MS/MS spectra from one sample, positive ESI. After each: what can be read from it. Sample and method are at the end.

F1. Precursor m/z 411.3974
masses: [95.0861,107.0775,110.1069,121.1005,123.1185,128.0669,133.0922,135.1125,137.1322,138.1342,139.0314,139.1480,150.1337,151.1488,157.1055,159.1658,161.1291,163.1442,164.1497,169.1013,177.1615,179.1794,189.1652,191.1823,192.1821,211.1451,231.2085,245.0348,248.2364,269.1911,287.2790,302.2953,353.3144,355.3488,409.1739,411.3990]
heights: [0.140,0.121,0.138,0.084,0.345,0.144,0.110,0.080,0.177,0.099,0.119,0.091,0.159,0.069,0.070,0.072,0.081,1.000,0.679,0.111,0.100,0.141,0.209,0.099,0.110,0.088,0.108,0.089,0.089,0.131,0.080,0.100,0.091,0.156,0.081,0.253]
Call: Low-mass fragments fit 169.1013 C13H13+, 151.1488 C11H19+, 139.1480 C10H19+, 137.1322 C10H17+, 95.0861 C7H11+. No confident formula. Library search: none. RT 9.0 min.

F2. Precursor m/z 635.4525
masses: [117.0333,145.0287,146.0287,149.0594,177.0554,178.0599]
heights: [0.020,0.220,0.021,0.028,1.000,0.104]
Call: [M+H]+ of C37H62O8; a weak lead is COc1cc(C=CC(=O)OCCCCCCCCCCCCCCCCCCCCCCCC(=O)OCC(O)CO)ccc1O or something close to it. Likely class: Cinnamic acids and derivatives. RT 8.6 min.
Peaks: 177.0554: C10H9O3+ | 145.0287: C9H5O2+
Structure candidates for C37H62O8 [M+H]+, most likely first: COc1cc(C=CC(=O)OCCCCCCCCCCCCCCCCCCCCCCCC(=O)OCC(O)CO)ccc1O 24% | COc1cc(C=CC(=O)OCC(O)COC(=O)CCCCCCCCCCCCCCCCCCCCCCCO)ccc1O (in silico) 3% | not listed 73%

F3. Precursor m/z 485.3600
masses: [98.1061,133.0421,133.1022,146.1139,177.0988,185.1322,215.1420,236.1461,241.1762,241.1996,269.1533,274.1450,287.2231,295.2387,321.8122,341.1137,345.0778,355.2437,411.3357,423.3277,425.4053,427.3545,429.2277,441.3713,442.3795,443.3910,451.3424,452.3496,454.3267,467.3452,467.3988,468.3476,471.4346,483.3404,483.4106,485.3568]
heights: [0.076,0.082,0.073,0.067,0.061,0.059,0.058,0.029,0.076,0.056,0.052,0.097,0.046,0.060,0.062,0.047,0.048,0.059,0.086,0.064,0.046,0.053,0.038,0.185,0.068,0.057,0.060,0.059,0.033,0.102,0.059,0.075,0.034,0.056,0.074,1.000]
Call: Tentative composition C29H50NaO4+. Another ion of the same compound would help confirm this. RT 8.2 min.

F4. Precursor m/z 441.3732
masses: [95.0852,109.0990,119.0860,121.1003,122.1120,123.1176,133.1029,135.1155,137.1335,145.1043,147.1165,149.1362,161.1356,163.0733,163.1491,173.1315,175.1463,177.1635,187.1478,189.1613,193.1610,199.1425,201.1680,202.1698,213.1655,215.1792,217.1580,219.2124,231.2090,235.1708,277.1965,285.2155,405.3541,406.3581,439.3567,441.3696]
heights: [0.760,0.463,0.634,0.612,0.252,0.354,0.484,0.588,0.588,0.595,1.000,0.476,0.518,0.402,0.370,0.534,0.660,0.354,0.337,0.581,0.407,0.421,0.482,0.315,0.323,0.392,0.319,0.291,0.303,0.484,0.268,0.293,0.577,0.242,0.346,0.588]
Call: The ion is C30H49O2+. RT 8.4 min.

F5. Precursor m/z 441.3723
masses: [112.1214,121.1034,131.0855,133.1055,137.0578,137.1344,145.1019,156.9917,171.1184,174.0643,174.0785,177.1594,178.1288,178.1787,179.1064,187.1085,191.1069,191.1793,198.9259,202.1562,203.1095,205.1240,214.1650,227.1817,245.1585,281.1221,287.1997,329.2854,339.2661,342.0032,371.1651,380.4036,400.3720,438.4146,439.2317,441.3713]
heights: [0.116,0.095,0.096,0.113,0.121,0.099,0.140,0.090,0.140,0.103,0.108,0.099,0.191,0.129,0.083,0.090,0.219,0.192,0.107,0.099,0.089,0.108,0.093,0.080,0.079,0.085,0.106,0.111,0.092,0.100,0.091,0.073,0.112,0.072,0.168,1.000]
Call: Tentative composition C30H49O2+. RT 9.6 min.

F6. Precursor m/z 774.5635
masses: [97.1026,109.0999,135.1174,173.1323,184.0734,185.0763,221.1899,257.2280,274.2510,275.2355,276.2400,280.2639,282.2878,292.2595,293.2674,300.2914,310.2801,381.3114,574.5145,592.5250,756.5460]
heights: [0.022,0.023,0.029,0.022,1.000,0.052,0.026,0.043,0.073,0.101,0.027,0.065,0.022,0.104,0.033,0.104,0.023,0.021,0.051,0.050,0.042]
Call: Ion C42H81NO9P+, likely [M+H]+ of C42H80NO9P; structure open. Likely class: Glycerophospholipids. RT 8.4 min.
Peaks: 300.2914: C18H38NO2+ | 280.2639: C18H34NO+ | 275.2355: C19H31O+ | 274.2510: C19H32N+ | 257.2280: C19H29+ | 184.0734: C5H15NO4P+

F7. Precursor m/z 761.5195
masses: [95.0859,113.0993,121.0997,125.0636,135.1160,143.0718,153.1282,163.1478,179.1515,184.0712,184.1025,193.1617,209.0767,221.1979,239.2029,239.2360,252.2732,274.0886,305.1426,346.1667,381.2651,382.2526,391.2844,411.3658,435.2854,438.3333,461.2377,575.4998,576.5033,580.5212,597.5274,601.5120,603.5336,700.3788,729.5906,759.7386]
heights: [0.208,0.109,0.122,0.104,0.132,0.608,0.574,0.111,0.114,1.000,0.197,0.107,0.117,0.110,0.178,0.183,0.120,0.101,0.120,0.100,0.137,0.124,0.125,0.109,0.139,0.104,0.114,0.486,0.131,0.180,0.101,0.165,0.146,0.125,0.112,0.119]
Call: Low-mass fragments fit 163.1478 C12H19+, 153.1282 C10H17O+, 95.0859 C7H11+. No confident formula. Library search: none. RT 8.9 min.

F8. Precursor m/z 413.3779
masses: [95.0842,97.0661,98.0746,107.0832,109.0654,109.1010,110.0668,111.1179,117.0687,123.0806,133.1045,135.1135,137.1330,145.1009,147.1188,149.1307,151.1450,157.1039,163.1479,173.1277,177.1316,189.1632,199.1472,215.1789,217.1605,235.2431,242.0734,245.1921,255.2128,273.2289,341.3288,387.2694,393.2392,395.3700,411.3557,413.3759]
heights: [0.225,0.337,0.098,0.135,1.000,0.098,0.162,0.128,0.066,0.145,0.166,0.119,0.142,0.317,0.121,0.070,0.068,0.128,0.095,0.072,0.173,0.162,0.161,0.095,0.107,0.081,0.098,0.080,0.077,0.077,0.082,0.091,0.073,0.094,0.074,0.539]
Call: Tentative composition C29H49O+. Likely class: Steroids and steroid derivatives. RT 9.9 min.
Peaks: 413.3759: C29H49O+ precursor | 395.3700: C29H47+ (H2O lost) | 235.2431: C17H31+ | 215.1789: C16H23+ | 199.1472: C15H19+ | 189.1632: C14H21+ | 163.1479: C12H19+ | 145.1009: C11H13+ | 137.1330: C10H17+ | 123.0806: C8H11O+ | 117.0687: C9H9+ | 111.1179: C8H15+ | 109.1010: C8H13+ | 109.0654: C7H9O+ | 95.0842: C7H11+

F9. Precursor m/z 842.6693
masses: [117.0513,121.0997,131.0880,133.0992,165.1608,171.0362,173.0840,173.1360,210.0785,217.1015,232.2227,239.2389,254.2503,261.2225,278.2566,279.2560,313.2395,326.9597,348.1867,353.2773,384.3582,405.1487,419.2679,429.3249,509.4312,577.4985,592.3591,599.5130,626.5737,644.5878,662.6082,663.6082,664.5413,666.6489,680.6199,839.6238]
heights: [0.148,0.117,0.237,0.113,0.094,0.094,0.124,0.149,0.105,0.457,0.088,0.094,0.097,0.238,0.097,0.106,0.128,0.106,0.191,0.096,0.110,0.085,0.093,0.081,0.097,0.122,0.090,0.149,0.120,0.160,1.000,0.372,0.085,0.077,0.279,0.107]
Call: Probably HexCer 42:2;O4, C48H91NO10, as [M+H]+. RT 9.5 min.
Peaks: 680.6199: C42H82NO5+ | 666.6489: C46H84NO+ | 663.6082: C46H79O2+ | 662.6082: C42H80NO4+ | 626.5737: C38H76NO5+ | 577.4985: C33H69O7+ | 261.2225: C18H29O+ | 217.1015: C17H13+ | 121.0997: C9H13+

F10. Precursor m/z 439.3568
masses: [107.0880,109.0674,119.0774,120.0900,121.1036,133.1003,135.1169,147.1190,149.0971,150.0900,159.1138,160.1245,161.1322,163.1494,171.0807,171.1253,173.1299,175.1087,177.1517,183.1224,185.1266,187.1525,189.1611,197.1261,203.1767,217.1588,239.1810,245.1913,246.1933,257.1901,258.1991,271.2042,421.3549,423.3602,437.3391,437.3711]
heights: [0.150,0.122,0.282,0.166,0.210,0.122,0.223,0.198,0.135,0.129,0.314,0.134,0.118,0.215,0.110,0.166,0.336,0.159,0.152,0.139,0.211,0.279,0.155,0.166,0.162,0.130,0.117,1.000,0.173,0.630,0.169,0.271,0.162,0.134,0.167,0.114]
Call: The ion is C30H47O2+. RT 7.9 min.

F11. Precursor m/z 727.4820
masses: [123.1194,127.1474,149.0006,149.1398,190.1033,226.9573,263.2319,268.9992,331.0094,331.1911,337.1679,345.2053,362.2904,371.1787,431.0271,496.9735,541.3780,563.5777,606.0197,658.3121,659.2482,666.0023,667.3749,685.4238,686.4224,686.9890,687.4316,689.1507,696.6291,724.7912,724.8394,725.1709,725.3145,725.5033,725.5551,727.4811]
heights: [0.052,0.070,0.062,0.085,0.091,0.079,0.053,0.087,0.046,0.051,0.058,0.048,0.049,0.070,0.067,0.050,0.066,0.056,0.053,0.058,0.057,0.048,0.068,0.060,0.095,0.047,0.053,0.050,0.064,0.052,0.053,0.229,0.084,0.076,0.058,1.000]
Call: Low-mass fragments fit 149.1398 C5H17N4O+, 127.1474 C9H19+. No confident formula. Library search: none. RT 12.0 min.

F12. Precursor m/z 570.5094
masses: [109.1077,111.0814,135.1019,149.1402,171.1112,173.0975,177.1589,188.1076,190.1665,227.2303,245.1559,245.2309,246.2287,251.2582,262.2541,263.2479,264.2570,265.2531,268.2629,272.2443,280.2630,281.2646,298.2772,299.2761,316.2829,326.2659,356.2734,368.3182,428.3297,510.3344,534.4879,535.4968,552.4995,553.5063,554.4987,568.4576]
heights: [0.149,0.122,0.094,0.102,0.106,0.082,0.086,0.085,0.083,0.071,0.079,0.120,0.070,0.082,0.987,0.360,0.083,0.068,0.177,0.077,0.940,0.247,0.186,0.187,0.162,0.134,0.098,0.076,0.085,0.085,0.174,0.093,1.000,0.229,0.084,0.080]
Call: Ion C34H68NO5+, likely [M+H]+ of C34H67NO5; structure open. RT 9.0 min.
Peaks: 552.4995: C34H66NO4+ (H2O lost) | 534.4879: C34H64NO3+ (2 H2O lost) | 368.3182: C22H42NO3+ | 326.2659: C19H36NO3+ | 316.2829: C18H38NO3+ | 280.2630: C18H34NO+ | 268.2629: C17H34NO+ | 262.2541: C18H32N+ | 188.1076: C12H14NO+ | 135.1019: C6H15O3+ | 111.0814: C7H11O+

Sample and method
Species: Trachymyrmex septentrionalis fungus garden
Mass spectrometer: maXis
Study design: Fungus garden extracts from Trachymyrmex septentrionalis ant colonies were profiled by LC-MS/MS to test an ion identity networking workflow. The design is observational across colonies, with methanol blanks and a standard mix.
Material: fungus garden
Latitude and longitude as deposited: 34.58 N, 78.45 W
Extract: dichloromethane-methanol 2:1
Method: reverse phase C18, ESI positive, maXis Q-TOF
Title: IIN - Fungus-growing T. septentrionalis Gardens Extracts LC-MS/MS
